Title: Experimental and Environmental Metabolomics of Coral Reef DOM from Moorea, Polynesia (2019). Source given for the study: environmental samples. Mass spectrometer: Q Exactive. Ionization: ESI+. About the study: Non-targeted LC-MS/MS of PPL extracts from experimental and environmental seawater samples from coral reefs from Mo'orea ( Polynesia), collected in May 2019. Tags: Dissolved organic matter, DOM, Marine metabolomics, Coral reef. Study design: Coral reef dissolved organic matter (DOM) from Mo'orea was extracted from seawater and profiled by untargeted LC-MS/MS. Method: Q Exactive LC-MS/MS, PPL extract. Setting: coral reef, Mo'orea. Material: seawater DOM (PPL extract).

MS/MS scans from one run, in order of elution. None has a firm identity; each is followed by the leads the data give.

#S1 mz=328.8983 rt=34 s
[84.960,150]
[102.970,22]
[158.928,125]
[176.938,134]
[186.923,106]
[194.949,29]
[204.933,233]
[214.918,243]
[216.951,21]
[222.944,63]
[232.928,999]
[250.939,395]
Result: Likely inorganic or metal-containing ion.

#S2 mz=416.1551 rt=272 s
[89.060,567] "C4H9O2+"
[133.086,352] "C6H13O3+"
[201.091,225] "C13H13O2+"
[215.107,248] "C14H15O2+"
[229.122,248] "C15H17O2+"
[231.102,238] "C14H15O3+"
[243.102,257] "C15H15O3+"
[245.117,231] "C15H17O3+"
[247.097,253] "C14H15O4+"
[257.117,287] "C16H17O3+"
[261.112,293] "C15H17O4+"
[271.133,275] "C17H19O3+"
[275.128,328] "C16H19O4+"
[285.112,246] "C17H17O4+"
[289.107,404] "C16H17O5+"
[289.143,343] "C17H21O4+"
[299.128,327]
[303.086,225] "C16H15O6+"
[303.123,384] "C17H19O5+"
[307.117,319] "C16H19O6+"
[317.102,415] "C17H17O6+ loss of CH9NO4"
[317.139,678]
[321.097,264] "C16H17O7+ loss of C2H9NO3"
[321.134,314] "C17H21O6+ loss of CH5NO4"
[335.112,630] "C17H19O7+ loss of CH7NO3"
[335.149,710]
[345.133,512]
[349.128,238]
[353.123,471] "C17H21O8+ loss of CH5NO2"
[353.160,298]
[363.106,520]
[363.144,999]
[381.117,859]
[381.155,985]
[399.128,319]
[399.165,308]
Result: Ion C18H26NO10+, likely [M+NH4]+ of C18H22O10; structure open.

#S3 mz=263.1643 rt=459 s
[81.070,42] "C6H9+"
[95.049,50] "C6H7O+"
[105.070,60] "C8H9+"
[107.049,47] "C7H7O+"
[107.086,64] "C8H11+"
[109.065,43] "C7H9O+"
[119.086,89] "C9H11+"
[131.086,44] "C10H11+"
[133.101,82] "C10H13+"
[135.081,64] "C9H11O+"
[143.086,162] "C11H11+"
[145.101,56] "C11H13+"
[147.081,110] "C10H11O+"
[157.101,100] "C12H13+"
[159.081,42] "C11H11O+"
[159.117,68] "C12H15+"
[161.096,114] "C11H13O+"
[163.076,48] "C10H11O2+"
[171.117,66] "C13H15+ loss of C3H8O3"
[173.133,43] "C13H17+ loss of C3H6O3"
[175.112,59] "C12H15O+ loss of C4H8O2"
[185.096,80] "C13H13O+ loss of C3H10O2"
[185.133,76] "C14H17+ loss of C2H6O3"
[189.091,124] "C12H13O2+ loss of C4H10O"
[189.127,48] "C13H17O+ loss of C3H6O2"
[199.112,62] "C14H15O+ loss of C2H8O2"
[203.107,140] "C13H15O2+ loss of C3H8O"
[203.143,99] "C14H19O+ loss of C2H4O2"
[207.101,64] "C12H15O3+ loss of C4H8"
[217.122,88] "C14H17O2+ loss of C2H6O"
[217.158,41] "C15H21O+ loss of CH2O2"
[227.107,52]
[227.143,53] "C16H19O+ loss of 2 H2O"
[245.117,257]
[245.154,167] "C16H21O2+ loss of H2O"
[263.164,999] "C16H23O3+ precursor"
Result: The ion is C16H23O3+.

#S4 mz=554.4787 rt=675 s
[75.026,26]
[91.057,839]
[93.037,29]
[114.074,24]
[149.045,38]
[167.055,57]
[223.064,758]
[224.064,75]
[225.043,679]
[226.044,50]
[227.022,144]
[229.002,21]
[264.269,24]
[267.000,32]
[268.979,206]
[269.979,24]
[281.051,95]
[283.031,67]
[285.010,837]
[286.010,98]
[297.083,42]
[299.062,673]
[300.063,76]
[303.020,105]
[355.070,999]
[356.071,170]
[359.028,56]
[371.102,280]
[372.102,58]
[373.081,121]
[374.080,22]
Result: Likely siloxane background ion.

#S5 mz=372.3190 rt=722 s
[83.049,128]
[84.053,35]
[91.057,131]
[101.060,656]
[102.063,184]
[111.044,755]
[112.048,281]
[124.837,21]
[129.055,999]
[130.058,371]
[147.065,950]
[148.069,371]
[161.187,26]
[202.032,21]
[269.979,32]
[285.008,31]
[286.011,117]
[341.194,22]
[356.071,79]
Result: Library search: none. No confident formula. By mass alone: 147.065 C6H11O4+, 129.055 C6H9O3+, 111.044 C6H7O2+, 101.060 C5H9O2+, 83.049 C5H7O+.

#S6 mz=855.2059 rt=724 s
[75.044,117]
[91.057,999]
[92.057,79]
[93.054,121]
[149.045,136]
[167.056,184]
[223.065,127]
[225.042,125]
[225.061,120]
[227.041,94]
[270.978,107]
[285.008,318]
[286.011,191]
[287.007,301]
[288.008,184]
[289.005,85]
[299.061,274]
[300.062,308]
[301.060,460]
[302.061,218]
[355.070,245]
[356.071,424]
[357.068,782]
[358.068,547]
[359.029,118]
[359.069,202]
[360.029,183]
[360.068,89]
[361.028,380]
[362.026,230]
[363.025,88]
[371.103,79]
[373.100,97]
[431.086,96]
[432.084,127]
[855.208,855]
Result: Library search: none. No confident formula. By mass alone: 93.054 C3H9O3+, 75.044 C3H7O2+.

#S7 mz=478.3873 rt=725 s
[81.070,36]
[83.086,23]
[87.044,36]
[89.060,27]
[91.054,25]
[93.070,251] "C7H9+"
[95.086,53] "C7H11+"
[97.101,24]
[105.070,56] "C8H9+"
[107.085,54] "C8H11+"
[109.101,23]
[111.081,22]
[112.075,20]
[123.117,24]
[133.101,264] "C10H13+"
[151.112,169] "C10H15O+"
[169.123,35]
[175.096,59] "C8H15O4+"
[182.118,20]
[182.154,164] "C11H20NO+"
[196.170,357] "C12H22NO+"
[214.180,485] "C12H24NO2+"
[311.295,999] "C20H39O2+"
[460.414,33]
[478.385,395] "C27H53NNaO4+ precursor"
Result: Tentative composition C27H53NNaO4+. This ion alone may not settle the call.

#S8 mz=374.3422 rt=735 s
[91.054,82] "C7H7+"
[93.070,86] "C7H9+"
[110.096,81] "C7H12N+"
[119.086,999] "C9H11+"
[136.112,393] "C9H14N+"
[256.238,27]
[256.264,77] "C16H34NO+"
[374.340,44] "C25H44NO+ precursor"
Result: Ion C25H44NO+, likely [M+H]+ of C25H43NO; structure open.
